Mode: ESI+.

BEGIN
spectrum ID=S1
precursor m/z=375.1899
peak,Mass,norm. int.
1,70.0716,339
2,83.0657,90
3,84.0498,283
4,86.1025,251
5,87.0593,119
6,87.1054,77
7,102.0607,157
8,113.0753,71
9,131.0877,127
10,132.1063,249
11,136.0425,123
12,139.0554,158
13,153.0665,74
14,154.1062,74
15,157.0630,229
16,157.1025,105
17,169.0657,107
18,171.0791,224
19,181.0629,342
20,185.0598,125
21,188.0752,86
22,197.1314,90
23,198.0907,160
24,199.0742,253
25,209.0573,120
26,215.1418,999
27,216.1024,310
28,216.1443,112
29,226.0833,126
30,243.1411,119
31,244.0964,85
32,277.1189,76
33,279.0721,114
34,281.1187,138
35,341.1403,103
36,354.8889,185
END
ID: Tentative composition C15H27N4O7+. Estimated probability 0.69. It comes off at 113 s.
Candidates for C15H26N4O7 [M+H]+, with the chance of each: 8% Asn-Glu-Ile, CCC(C)C(NC(=O)C(CCC(=O)O)NC(=O)C(N)CC(N)=O)C(=O)O; 4% Asn-Glu-Leu, CC(C)CC(NC(=O)C(CCC(=O)O)NC(=O)C(N)CC(N)=O)C(=O)O; 88% something else
Annotated peaks: 277.1189 = C14H17N2O4+ loss of CH10N2O3; 226.0833 = C9H12N3O4+; 216.1024 = C13H14NO2+; 215.1418 = C10H19N2O3+; 199.0742 = C8H11N2O4+; 197.1314 = C10H17N2O2+; 185.0598 = C12H9O2+; 181.0629 = C8H9N2O3+; 171.0791 = C7H11N2O3+; 169.0657 = C12H9O+; 157.1025 = C12H13+; 157.0630 = C6H9N2O3+; 153.0665 = C7H9N2O2+; 139.0554 = C11H7+; 131.0877 = C10H11+

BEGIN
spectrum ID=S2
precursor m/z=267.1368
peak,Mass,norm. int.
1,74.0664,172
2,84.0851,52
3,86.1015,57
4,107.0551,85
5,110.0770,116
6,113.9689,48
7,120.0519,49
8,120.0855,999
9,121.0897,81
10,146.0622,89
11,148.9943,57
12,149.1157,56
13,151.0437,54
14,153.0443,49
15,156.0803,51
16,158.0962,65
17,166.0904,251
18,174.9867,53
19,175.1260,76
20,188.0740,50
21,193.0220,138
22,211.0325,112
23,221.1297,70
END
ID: Tentative composition C13H19N2O4+. This scan alone may not settle the call. Much of the strong signal is not assigned to this ion. It comes off at 115 s.

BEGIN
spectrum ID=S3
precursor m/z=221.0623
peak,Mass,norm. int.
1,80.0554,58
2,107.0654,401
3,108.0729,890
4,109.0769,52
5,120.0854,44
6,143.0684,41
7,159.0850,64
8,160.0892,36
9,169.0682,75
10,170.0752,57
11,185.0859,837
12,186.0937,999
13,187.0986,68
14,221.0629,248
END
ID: Tentative composition C9H15Cl2N2+. This scan alone may not settle the call. Estimated probability 0.73. It comes off at 118 s.
Annotated peaks: 221.0629 = C9H15Cl2N2+ (precursor); 185.0859 = C9H14ClN2+ loss of HCl; 170.0752 = C9H13ClN+ loss of H2ClN

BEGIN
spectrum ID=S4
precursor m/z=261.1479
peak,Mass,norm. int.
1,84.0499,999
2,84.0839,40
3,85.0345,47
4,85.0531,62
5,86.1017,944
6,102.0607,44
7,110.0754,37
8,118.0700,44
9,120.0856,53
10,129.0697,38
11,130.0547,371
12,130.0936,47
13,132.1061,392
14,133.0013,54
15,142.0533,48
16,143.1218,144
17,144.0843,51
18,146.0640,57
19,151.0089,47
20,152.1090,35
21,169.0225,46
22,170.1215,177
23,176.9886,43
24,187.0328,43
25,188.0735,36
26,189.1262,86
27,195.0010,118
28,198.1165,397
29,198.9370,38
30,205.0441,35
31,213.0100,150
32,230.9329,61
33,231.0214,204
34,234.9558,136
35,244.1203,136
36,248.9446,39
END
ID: Neutral losses: NH3 to 244.1203, C5H7NO3 to 132.1061. No formula scored well. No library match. It comes off at 120 s.

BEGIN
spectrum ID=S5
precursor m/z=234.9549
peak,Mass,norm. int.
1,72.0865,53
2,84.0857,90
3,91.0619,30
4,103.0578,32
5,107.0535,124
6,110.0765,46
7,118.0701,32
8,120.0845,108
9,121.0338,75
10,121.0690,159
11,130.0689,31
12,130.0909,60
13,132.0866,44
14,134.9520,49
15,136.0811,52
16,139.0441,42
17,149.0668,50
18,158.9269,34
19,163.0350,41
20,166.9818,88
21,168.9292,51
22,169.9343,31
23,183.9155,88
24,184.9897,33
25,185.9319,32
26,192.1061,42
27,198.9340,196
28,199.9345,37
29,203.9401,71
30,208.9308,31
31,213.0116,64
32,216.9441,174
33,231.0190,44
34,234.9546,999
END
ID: Reads as inorganic or metal-containing ion. This scan alone may not settle the call. Estimated probability 0.77. It comes off at 122 s.

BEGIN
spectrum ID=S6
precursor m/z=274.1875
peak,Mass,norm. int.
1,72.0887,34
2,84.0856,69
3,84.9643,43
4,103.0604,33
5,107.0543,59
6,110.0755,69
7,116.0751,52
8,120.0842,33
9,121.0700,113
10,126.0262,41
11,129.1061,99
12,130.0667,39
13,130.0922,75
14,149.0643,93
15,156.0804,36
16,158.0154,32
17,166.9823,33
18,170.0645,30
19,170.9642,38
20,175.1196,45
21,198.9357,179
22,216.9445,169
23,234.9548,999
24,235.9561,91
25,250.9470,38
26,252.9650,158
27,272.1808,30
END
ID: Reads as inorganic or metal-containing ion. This scan alone may not settle the call. Estimated probability 0.60. It comes off at 128 s.

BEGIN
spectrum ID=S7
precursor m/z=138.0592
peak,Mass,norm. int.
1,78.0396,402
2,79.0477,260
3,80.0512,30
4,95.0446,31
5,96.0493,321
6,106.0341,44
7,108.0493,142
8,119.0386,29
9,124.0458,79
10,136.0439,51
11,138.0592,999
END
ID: Neutral losses: CH2O to 108.0493, CH4O to 106.0341, C2H2O to 96.0493. No formula scored well. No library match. It comes off at 131 s.

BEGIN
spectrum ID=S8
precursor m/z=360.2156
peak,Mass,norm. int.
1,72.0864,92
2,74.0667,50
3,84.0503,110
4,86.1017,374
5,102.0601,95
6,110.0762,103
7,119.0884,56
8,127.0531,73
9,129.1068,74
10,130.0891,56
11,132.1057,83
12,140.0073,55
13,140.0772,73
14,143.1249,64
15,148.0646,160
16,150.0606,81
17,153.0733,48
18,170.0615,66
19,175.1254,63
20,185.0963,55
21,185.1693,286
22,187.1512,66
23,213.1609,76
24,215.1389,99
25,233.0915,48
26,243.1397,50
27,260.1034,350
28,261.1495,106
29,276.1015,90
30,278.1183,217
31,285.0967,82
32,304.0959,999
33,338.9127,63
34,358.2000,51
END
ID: The ion is C16H30N3O6+. This scan alone may not settle the call. Much of the strong signal is not assigned to this ion. It comes off at 132 s.

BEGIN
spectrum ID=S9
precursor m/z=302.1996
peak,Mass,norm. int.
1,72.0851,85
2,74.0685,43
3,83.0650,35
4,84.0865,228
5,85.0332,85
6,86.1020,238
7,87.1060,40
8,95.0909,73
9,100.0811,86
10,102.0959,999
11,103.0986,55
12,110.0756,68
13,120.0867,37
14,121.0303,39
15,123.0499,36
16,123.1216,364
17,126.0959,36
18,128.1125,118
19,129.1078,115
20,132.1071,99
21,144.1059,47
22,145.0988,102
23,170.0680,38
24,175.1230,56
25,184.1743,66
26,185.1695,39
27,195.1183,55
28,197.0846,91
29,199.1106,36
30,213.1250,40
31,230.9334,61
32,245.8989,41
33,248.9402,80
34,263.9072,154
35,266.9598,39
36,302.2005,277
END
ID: Tentative composition C15H28NO5+. This scan alone may not settle the call. Much of the strong signal is not assigned to this ion. It comes off at 135 s.

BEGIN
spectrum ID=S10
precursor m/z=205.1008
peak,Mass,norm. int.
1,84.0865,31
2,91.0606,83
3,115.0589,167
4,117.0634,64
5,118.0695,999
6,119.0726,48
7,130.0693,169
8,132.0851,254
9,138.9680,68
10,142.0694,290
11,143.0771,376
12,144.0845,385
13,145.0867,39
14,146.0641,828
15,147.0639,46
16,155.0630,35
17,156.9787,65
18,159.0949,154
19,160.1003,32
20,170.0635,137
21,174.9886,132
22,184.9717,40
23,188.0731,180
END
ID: Ion C11H13N2O2+, likely [M+H]+ of C11H12N2O2; structure open. Much of the strong signal is not assigned to this ion. It comes off at 135 s.

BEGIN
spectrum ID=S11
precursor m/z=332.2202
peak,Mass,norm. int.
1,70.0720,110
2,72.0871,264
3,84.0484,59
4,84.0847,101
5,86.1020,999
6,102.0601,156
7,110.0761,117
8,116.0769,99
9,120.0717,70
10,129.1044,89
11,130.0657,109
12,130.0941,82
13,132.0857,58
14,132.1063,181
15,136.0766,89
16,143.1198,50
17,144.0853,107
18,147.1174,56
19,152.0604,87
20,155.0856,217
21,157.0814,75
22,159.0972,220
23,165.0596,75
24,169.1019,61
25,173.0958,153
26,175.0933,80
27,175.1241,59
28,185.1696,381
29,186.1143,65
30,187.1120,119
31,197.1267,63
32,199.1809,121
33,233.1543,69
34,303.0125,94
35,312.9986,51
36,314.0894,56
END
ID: The ion is C15H30N3O5+. This scan alone may not settle the call. Much of the strong signal is not assigned to this ion. It comes off at 138 s.

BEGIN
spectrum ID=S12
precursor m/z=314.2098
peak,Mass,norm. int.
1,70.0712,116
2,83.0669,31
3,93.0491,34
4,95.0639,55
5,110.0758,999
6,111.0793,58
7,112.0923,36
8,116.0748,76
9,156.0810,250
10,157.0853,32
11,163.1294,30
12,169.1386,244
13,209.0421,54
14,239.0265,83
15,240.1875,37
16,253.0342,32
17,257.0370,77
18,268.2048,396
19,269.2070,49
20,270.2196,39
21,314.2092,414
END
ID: Tentative composition C15H28N3O4+. Much of the strong signal is not assigned to this ion. It comes off at 140 s.

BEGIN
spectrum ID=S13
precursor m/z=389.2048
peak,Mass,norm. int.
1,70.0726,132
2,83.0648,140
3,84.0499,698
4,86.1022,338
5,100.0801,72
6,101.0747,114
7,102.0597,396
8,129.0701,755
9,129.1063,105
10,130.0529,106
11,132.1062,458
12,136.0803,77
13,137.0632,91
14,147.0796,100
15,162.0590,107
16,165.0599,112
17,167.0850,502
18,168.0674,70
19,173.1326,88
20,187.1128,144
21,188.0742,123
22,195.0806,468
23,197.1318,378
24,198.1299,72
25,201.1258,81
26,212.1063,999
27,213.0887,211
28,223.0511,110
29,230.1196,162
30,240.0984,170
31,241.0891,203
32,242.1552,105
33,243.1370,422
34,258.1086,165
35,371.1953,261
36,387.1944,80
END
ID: Tentatively Glu-Gln-Leu, CC(C)CC(NC(=O)C(CCC(N)=O)NC(=O)C(N)CCC(=O)O)C(=O)O or a related isomer (C16H28N4O7, [M+H]+). Estimated probability 0.51. It comes off at 140 s.
Candidates for C16H28N4O7 [M+H]+, with the chance of each: 23% Glu-Gln-Leu, CC(C)CC(NC(=O)C(CCC(N)=O)NC(=O)C(N)CCC(=O)O)C(=O)O; 6% Glu-Gln-Ile, CCC(C)C(NC(=O)C(CCC(N)=O)NC(=O)C(N)CCC(=O)O)C(=O)O; 3% Gln-Glu-Leu, CC(C)CC(NC(=O)C(CCC(=O)O)NC(=O)C(N)CCC(N)=O)C(=O)O; 68% something else
Annotated peaks: 371.1953 = C16H27N4O6+ loss of H2O; 258.1086 = C10H16N3O5+; 243.1370 = C11H19N2O4+; 240.0984 = C10H14N3O4+; 230.1196 = C14H16NO2+; 213.0887 = C9H13N2O4+; 201.1258 = C9H17N2O3+; 198.1299 = C14H16N+; 195.0806 = C14H11O+; 187.1128 = C13H15O+; 173.1326 = C13H17+; 168.0674 = C8H10NO3+; 167.0850 = C13H11+; 129.0701 = C10H9+

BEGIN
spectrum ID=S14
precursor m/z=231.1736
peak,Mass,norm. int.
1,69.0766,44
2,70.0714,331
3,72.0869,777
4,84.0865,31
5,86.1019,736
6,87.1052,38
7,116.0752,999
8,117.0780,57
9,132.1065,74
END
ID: Tentative composition C11H23N2O3+. This scan alone may not settle the call. Much of the strong signal is not assigned to this ion. It comes off at 144 s.

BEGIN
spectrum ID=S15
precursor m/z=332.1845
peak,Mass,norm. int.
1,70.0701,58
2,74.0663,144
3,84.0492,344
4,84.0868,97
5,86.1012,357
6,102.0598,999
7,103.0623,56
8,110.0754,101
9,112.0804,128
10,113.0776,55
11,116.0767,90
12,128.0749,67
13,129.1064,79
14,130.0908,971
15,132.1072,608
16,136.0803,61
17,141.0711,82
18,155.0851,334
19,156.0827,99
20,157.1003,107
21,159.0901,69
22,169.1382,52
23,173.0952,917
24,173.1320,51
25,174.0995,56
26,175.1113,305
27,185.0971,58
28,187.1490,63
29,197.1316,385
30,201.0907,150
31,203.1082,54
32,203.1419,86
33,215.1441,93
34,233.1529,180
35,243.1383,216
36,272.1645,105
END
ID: Ion C14H26N3O6+, likely [M+H]+ of C14H25N3O6; structure open. Much of the strong signal is not assigned to this ion. It comes off at 144 s.

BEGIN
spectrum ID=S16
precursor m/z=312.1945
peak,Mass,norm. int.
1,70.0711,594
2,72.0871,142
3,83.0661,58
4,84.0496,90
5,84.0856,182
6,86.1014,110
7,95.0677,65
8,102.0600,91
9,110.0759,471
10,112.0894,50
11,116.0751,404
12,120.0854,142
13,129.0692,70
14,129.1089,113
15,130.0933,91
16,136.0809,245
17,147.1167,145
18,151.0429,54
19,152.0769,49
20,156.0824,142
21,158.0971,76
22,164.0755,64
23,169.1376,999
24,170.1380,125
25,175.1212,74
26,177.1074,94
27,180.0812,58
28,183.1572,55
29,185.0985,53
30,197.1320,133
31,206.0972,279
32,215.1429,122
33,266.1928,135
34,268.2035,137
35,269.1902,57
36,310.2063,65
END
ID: Neutral losses: CO2 to 268.2035. No formula scored well. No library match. It comes off at 145 s.

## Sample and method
Source: Mus musculus
Acquired on: impact
Preparation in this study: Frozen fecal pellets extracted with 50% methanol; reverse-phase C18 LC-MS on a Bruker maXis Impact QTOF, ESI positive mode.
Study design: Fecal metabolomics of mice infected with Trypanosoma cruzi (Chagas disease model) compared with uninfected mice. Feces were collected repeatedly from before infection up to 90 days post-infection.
Infection phase: post
Method: LC-MS C18 positive ESI, maXis Impact
Extract: 50% methanol
Latitude and longitude as deposited: 32.84 N, 117.26 W
Material: feces
Time: day 17 post-infection
Treatment: uninfected control
Health: healthy
MassIVE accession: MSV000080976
